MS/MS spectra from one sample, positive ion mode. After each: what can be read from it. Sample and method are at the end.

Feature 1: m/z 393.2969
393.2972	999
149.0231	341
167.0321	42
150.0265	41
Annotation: Ion C22H42NaO4+, likely [M+Na]+ of C22H42O4; structure open. Elutes at 17.9 min.

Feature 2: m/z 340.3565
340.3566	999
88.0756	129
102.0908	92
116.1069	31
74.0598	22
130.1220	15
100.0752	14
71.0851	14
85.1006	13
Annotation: Tentatively Docosanamide, CCCCCCCCCCCCCCCCCCCCCC(N)=O or a related isomer (C22H45NO, [M+H]+). Elutes at 19.1 min.
Peak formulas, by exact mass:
- 71.0851 C5H11+
- 74.0598 C3H8NO+
- 85.1006 C6H13+
- 88.0756 C4H10NO+
- 100.0752 C5H10NO+
- 102.0908 C5H12NO+
- 116.1069 C6H14NO+
- 130.1220 C7H16NO+
- 340.3566 C22H46NO+ (precursor)
Chance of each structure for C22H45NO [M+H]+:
- Docosanamide, CCCCCCCCCCCCCCCCCCCCCC(N)=O (0.68)
- amylamine-C17:0, CCCCCCCCCCCCCCCCC(=O)NCCCCC (0.04)
- other (0.28)

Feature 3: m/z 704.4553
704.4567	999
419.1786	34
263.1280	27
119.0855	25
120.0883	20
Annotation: Best ion formula, uncertain: C42H64NaO7+. What was isolated is the M+1 isotope of that ion. Elutes at 20.2 min.

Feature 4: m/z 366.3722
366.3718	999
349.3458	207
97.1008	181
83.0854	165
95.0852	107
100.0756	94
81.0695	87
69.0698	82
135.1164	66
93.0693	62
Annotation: Ion C24H48NO+, likely [M+H]+ of C24H47NO; structure open. Elutes at 19.2 min.
Peak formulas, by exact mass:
- 69.0698 C5H9+
- 81.0695 C6H9+
- 83.0854 C6H11+
- 93.0693 C7H9+
- 95.0852 C7H11+
- 97.1008 C7H13+
- 100.0756 C5H10NO+
- 135.1164 C10H15+
- 349.3458 C24H45O+
- 366.3718 C24H48NO+ (precursor)

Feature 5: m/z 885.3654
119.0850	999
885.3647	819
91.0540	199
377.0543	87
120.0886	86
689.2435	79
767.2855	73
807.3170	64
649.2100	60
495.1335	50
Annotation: Tentatively CC(C)(c1ccccc1)c1ccc(OP2(=O)OCC3(CO2)COP(=O)(Oc2ccc(C(C)(C)c4ccccc4)cc2C(C)(C)c2ccccc2)OC3)c(C(C)(C)c2ccccc2)c1 (C53H58O8P2, [M+H]+). A better scan would help confirm this. Elutes at 18.0 min.
Peak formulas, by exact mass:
- 91.0540 C7H7+
- 119.0850 C9H11+
- 377.0543 C14H19O8P2+
- 807.3170 C47H53O8P2+
- 885.3647 C53H59O8P2+ (precursor)
Chance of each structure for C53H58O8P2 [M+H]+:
- CC(C)(c1ccccc1)c1ccc(OP2(=O)OCC3(CO2)COP(=O)(Oc2ccc(C(C)(C)c4ccccc4)cc2C(C)(C)c2ccccc2)OC3)c(C(C)(C)c2ccccc2)c1 (0.52)
- other (0.48)

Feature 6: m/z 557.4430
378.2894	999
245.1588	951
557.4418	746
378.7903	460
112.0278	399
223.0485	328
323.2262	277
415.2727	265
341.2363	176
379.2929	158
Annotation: No confident formula. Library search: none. Elutes at 16.3 min.

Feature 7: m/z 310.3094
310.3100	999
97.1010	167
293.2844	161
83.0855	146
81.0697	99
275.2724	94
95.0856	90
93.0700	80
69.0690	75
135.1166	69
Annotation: Ion C20H40NO+, likely [M+H]+ of C20H39NO; structure open. Elutes at 16.4 min.
Peak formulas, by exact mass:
- 69.0690 C5H9+
- 81.0697 C6H9+
- 83.0855 C6H11+
- 93.0700 C7H9+
- 95.0856 C7H11+
- 97.1010 C7H13+
- 135.1166 C10H15+
- 275.2724 C20H35+
- 293.2844 C20H37O+
- 310.3100 C20H40NO+ (precursor)

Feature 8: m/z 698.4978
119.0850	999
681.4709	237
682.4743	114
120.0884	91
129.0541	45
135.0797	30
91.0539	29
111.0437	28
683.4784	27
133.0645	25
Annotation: Ion C42H68NO7+, likely [M+NH4]+ of C42H64O7; structure open. Elutes at 20.3 min.
Peak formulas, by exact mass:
- 119.0850 C9H11+
- 129.0541 C6H9O3+
- 681.4709 C42H65O7+
Chance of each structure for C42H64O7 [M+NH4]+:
- CCCCCCCCCCCCCCCCCC(=O)OCC(O)C1OC(c2ccc(C)c(C)c2)OC2COC(c3ccc(C)c(C)c3)OC21 (0.33)
- other (0.67)

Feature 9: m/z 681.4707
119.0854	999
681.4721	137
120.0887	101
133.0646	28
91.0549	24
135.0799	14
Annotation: Best ion formula, uncertain: C42H65O7+. This ion alone may not settle the call. Elutes at 20.2 min.
Peak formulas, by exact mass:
- 119.0854 C9H11+
- 681.4721 C42H65O7+ (precursor)

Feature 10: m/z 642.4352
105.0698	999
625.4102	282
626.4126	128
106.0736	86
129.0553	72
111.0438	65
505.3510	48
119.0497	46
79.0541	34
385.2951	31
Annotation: Best ion formula, uncertain: C38H60NO7+. Elutes at 19.0 min.
Peak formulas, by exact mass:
- 105.0698 C8H9+
- 111.0438 C6H7O2+
- 119.0497 C8H7O+
- 129.0553 C6H9O3+
- 505.3510 C30H49O6+
- 625.4102 C38H57O7+
Chance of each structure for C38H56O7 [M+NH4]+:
- CCCCCCCCCCCCCCCC(=O)OCC(O)C1OC(c2ccc(C)cc2)OC2COC(c3ccc(C)cc3)OC21 (in silico) (0.16)
- other (0.84)

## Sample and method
Species: Burkholderia
Acquired on: impact
Time: 48 h
Medium: LB
Extract: ethyl acetate
Project: Burkholderia trimethoprim LB
Keywords: Burkholderia, Trimethoprim
